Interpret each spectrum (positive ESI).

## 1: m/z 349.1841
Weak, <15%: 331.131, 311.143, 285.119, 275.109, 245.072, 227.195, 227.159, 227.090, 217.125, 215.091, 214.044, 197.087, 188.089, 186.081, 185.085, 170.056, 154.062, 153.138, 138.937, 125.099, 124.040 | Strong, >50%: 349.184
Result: Ion formula probably C14H30NaO8+. Another ion of the same compound would help confirm this. It comes off at 2.3 min.

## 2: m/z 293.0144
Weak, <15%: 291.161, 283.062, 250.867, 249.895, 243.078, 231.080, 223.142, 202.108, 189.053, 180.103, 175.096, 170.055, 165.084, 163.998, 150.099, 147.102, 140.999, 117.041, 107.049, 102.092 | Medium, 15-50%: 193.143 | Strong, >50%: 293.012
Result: Ion formula probably C9H10N4NaO2S2+. This scan alone may not settle the call. It comes off at 2.5 min.

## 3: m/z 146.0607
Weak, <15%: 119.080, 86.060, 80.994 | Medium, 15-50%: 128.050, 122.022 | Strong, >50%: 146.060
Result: Neutral losses: H2O to 128.050. Ion formula C9H8NO+; adduct and structure open. It comes off at 2.7 min.

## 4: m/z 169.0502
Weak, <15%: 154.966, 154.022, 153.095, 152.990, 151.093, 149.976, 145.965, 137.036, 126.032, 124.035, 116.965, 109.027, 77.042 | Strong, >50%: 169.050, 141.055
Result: Neutral losses: CO to 141.055. Tentatively 2,6-Dimethoxyquinone, COC1=CC(=O)C=C(OC)C1=O or a related isomer (C8H8O4, [M+H]+). Confidence 0.60. It comes off at 2.1 min.
Chance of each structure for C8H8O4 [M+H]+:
- 2,6-Dimethoxyquinone, COC1=CC(=O)C=C(OC)C1=O (42%)
- other (58%)

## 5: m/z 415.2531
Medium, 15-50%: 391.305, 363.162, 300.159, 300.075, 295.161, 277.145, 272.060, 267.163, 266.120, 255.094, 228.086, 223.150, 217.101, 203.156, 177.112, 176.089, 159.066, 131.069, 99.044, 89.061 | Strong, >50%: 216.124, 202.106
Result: Ion formula C18H39O10+; adduct and structure open. This scan alone may not settle the call. Some main peaks are unassigned, so the spectrum may be mixed. It comes off at 2.6 min.

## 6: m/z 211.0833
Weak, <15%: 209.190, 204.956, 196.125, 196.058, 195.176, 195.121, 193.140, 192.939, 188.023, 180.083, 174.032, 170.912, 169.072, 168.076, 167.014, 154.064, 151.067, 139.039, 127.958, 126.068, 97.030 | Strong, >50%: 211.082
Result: Neutral losses: C2H2O to 169.072, HNCO to 168.076. Fragment formulas: 169.072 C6H9N4O2+, 168.076 C7H10N3O2+. Ion formula probably C8H11N4O3+. It comes off at 1.9 min.

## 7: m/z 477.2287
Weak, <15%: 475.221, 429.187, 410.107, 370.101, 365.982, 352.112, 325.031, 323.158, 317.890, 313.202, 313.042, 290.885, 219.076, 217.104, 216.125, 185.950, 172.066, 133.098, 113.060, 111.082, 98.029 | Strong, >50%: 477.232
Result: Ion formula probably C20H38NaO11+. Another ion of the same compound would help confirm this. It comes off at 2.6 min.

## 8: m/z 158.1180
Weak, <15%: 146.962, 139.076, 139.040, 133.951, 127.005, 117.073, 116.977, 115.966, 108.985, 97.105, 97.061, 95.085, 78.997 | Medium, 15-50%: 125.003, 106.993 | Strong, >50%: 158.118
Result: Ion formula C8H16NO2+; adduct and structure open. This scan alone may not settle the call. It comes off at 2.3 min.

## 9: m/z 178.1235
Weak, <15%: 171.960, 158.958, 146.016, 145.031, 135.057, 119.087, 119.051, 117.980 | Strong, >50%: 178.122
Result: Ion formula C11H16NO+; adduct and structure open. This scan alone may not settle the call. It comes off at 1.8 min.

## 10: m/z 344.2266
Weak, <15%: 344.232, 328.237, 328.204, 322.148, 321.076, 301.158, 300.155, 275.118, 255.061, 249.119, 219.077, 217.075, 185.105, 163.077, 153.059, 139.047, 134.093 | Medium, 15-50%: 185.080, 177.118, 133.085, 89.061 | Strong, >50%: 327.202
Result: Likely heptaethylene glycol, OCCOCCOCCOCCOCCOCCOCCO (C14H30O8, [M+NH4]+). Likely class: Organooxygen compounds. This scan alone may not settle the call. Confidence 0.85. It comes off at 2.3 min.
Chance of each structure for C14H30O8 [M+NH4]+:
- heptaethylene glycol, OCCOCCOCCOCCOCCOCCOCCO (85%)
- other (15%)

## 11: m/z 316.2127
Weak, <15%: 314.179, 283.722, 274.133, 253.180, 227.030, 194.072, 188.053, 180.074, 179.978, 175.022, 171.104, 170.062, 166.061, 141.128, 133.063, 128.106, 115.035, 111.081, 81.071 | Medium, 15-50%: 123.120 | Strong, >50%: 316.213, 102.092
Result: Ion formula probably C16H30NO5+. This scan alone may not settle the call. It comes off at 2.4 min.

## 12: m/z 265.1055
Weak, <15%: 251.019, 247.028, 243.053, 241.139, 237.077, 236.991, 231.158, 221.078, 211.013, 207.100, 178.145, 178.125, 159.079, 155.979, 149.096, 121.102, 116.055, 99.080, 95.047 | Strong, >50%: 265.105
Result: Ion formula probably C12H18NaO5+. Another ion of the same compound would help confirm this. It comes off at 2.7 min.

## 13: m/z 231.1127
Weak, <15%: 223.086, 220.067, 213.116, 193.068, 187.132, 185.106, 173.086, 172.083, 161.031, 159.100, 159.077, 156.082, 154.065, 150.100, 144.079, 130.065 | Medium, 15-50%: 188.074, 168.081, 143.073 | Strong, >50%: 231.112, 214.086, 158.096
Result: Neutral losses: NH3 to 214.086. Likely Tetrahydroharman-3-carboxylic acid, CC1NC(C(=O)O)Cc2c1[nH]c1ccccc21 (C13H14N2O2, [M+H]+). This scan alone may not settle the call. Confidence 0.77. It comes off at 2.4 min.
Chance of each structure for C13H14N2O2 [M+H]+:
- Tetrahydroharman-3-carboxylic acid, CC1NC(C(=O)O)Cc2c1[nH]c1ccccc21 (77%)
- other (23%)

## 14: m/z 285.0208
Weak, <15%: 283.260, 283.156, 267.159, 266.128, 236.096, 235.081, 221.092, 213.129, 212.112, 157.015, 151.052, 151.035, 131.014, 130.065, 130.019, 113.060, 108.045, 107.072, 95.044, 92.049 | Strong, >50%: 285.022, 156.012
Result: Assigned ions: 156.012 C6H6NO2S+, 108.045 C6H6NO+, 92.049 C6H6N+. [M+H]+ of C10H9ClN4O2S; best candidate, uncertain: Sulfachloropyridazine, Nc1ccc(S(=O)(=O)Nc2ccc(Cl)nn2)cc1. Confidence 0.58. It comes off at 2.8 min.
Chance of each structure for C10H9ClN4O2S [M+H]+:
- Sulfachloropyridazine, Nc1ccc(S(=O)(=O)Nc2ccc(Cl)nn2)cc1 (58%)
- Sulfaclozine, Nc1ccc(S(=O)(=O)Nc2cncc(Cl)n2)cc1 (36%)
- sulfachlorpyrazine, Nc1ccc(S(=O)(=O)Nc2cnc(Cl)cn2)cc1 (3%)
- other (3%)

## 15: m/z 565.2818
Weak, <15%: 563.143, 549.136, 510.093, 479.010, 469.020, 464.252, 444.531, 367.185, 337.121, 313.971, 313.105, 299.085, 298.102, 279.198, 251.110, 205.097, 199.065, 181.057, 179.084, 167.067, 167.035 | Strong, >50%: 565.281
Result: Ion formula probably C24H46NaO13+. Another ion of the same compound would help confirm this. It comes off at 2.8 min.

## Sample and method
Organism: Homo sapiens
Mass spectrometer: maXis impact HD
Sample: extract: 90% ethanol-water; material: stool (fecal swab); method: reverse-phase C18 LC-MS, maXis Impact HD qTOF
Data set: American Gut Phase 1 - Metabolomics
Accession: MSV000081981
